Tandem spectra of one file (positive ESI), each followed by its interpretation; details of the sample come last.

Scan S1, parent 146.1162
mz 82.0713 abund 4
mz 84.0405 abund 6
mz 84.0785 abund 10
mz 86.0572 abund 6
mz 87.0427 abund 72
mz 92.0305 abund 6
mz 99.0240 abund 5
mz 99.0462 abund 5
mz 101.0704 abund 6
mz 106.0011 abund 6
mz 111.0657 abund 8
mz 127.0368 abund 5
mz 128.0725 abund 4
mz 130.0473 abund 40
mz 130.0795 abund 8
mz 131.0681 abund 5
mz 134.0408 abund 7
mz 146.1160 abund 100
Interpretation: Mass differences fit C3H9N to 87.0427. Small ions: 101.0704 C4H9N2O+. No formula scored well. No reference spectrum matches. Eluted at 0.5 min.

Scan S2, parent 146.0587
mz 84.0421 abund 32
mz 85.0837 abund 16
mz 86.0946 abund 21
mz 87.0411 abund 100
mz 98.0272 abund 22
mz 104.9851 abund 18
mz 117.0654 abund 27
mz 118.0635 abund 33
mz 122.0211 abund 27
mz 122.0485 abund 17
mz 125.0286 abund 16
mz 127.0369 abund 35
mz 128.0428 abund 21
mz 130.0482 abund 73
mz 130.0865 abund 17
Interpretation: Mass differences fit CO to 118.0635. No formula scored well. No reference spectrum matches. Eluted at 0.6 min.

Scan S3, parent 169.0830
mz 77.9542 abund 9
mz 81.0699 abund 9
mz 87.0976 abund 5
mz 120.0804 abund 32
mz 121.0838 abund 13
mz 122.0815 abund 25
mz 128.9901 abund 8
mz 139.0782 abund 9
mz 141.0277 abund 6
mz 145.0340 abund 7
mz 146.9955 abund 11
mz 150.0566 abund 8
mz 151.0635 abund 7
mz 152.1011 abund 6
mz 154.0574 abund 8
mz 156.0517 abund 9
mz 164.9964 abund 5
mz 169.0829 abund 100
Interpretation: Tentative composition C5H9N6O+. This ion alone may not settle the call. Eluted at 0.8 min.

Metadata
Sample origin: Homo sapiens
Mass spectrometer: maXis
Study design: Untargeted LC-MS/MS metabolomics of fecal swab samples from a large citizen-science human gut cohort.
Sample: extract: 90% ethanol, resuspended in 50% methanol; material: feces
Study: AmericanGut3K dataset
